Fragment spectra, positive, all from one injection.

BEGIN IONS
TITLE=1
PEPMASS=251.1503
70.066 3
98.060 9 C5H8NO+
122.097 3
125.071 21 C6H9N2O+
167.118 29 C9H15N2O+ (C3H4N2O lost)
194.128 5 C10H16N3O+ (C2H3NO lost)
195.113 100 C10H15N2O2+ (C2H4N2 lost)
196.116 4
END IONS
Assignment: Likely formula C12H18N4O2 ([M+H]+, ion C12H19N4O2+). Likely class: Carboxylic acids and derivatives. This scan alone may not settle the call. (p = 0.80). RT = 0.4 min.
Ranked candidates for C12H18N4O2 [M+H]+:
  Cyclo(histidyl-leucyl), CC(C)CC1NC(=O)C(Cc2cnc[nH]2)NC1=O, p=0.30
  other, p=0.70

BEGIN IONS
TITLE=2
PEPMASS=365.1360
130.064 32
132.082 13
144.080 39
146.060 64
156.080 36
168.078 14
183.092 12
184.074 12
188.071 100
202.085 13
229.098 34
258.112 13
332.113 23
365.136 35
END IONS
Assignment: The ion is C20H22NaO5+. Another ion of the same compound would help confirm this. Much of the strong signal is not assigned to this ion. RT = 0.9 min

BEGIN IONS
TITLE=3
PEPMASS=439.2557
70.067 10
72.081 7 C4H10N+
86.094 9
116.071 100 C5H10NO2+
117.074 6
169.133 5 C9H17N2O+
197.128 54 C10H17N2O2+
213.122 9 C10H17N2O3+
215.138 18 C10H19N2O3+
225.124 14 C11H17N2O3+
226.123 6 C15H16NO+
267.122 5 C14H19O5+
267.158 12 C15H23O4+
281.111 4
END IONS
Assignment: Likely formula C21H34N4O6 ([M+H]+, ion C21H35N4O6+). (p = 0.89). RT = 3.4 min.
Ranked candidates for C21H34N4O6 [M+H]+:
  CCC(C)C(NC(=O)C1CCC(=O)N1)C(=O)NC(C(=O)N1CCCC1C(=O)O)C(C)C (in silico), p=0.08
  CC(C)CC(NC(=O)C1CCC(=O)N1)C(=O)NC(C(=O)N1CCCC1C(=O)O)C(C)C (in silico), p=0.03
  other, p=0.89

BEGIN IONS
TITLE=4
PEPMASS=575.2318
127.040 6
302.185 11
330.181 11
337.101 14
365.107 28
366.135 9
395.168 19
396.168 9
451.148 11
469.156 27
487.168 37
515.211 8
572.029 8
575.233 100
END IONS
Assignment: The ion is C24H40NaO14+. This scan alone may not settle the call. RT = 4.1 min

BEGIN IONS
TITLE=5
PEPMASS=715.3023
85.029 15 C4H5O2+
97.028 14 C5H5O2+
127.039 36 C6H7O3+
133.101 14 C10H13+
145.049 58 C6H9O4+
147.117 41 C11H15+
165.127 24 C11H17O+
175.112 15 C12H15O+
193.122 100 C12H17O2+
194.126 14
211.133 71 C12H19O3+
229.143 23 C12H21O4+
355.174 30 C18H27O7+
373.185 26 C18H29O8+
END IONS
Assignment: Tentative composition C30H51O19+. (p = 0.69). RT = 4.3 min

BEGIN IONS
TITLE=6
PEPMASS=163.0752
77.039 25 C6H5+ (C4H6O2 lost)
95.050 15
105.033 100 C7H5O+ (C3H6O lost)
106.038 4
163.073 3 precursor
END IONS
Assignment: The ion is C10H11O2+. This scan alone may not settle the call. (p = 0.97). RT = 4.5 min.
Ranked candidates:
  Benzoylacetone, CC(=O)CC(=O)c1ccccc1 as [M+H]+, p=0.30
  2-hydroxypropyl benzoate, CC(O)COC(=O)c1ccccc1 as [M+H-H2O]+, p=0.05
  Allyl benzoate, C=CCOC(=O)c1ccccc1 as [M+H]+, p=0.03
  other, p=0.62

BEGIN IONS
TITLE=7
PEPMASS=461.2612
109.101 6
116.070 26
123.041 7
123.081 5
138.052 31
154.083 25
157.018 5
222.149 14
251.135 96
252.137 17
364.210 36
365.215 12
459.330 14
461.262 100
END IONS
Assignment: Likely formula C23H38N2O6 ([M+Na]+, ion C23H38N2NaO6+). RT = 5.7 min

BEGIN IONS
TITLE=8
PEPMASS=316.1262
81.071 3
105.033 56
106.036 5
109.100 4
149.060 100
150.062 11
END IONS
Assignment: [M+H]+ of C18H18O5; best candidate, uncertain: Diethylene glycol dibenzoate, O=C(OCCOCCOC(=O)c1ccccc1)c1ccccc1. The selected precursor is its M+1 isotope peak. (p = 0.56). RT = 6.2 min

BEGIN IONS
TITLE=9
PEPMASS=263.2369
79.055 28
81.071 68 C6H9+
91.055 37 C7H7+
93.070 34 C7H9+
95.086 100 C7H11+
105.071 42
107.086 43 C8H11+
109.101 69 C8H13+
119.085 38 C9H11+
133.101 59 C10H13+
147.116 48 C11H15+
161.132 35 C12H17+
175.148 28 C13H19+ (C5H12O lost)
245.224 38
END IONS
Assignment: The ion is C18H31O+. Likely class: Fatty Acyls. (p = 1.00). RT = 6.7 min

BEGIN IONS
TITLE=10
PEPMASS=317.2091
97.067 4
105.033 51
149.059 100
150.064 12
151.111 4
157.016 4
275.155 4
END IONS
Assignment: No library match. Ranked ion formulas (unconfirmed): C18H30NaO3+ (score 0.12, explains 60%). RT = 6.9 min

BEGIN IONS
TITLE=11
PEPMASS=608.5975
224.238 10 C15H30N+
236.237 100 C16H30N+
237.241 22
238.250 4
250.253 16 C17H32N+
251.257 4
254.248 18 C16H32NO+
255.251 4
264.270 4
590.588 6 C39H76NO2+ (H2O lost)
END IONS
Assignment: Tentatively the lipid Cer 39:1;O2 (C39H77NO3, [M+H]+). (p = 0.66). RT = 10.6 min

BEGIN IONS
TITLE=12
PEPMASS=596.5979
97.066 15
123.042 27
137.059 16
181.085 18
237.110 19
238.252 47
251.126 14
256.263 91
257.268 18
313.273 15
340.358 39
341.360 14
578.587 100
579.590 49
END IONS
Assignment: Likely formula C38H77NO3 ([M+H]+, ion C38H78NO3+). RT = 10.6 min

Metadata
Sample origin: Homo sapiens
Acquired on: maXis
Study design: Preterm infants born to mothers with or without a history of asthma were followed in the NICU. Stool (FS) and breast milk feed (BMS) samples were profiled by untargeted LC-MS/MS to compare metabolomes between maternal asthma and control groups over the first weeks of life.
Preparation in this study: Stool swabs extracted in 1:9 water:ethanol overnight at -20 C; milk extracted with methanol (1:4), resuspended in 1:1 methanol:water. C18 UHPLC, Bruker maXis HD qToF, positive mode MS/MS.
Method: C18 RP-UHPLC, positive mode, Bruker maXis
Clinical group: preterm infant
Material: milk feed
Dataset: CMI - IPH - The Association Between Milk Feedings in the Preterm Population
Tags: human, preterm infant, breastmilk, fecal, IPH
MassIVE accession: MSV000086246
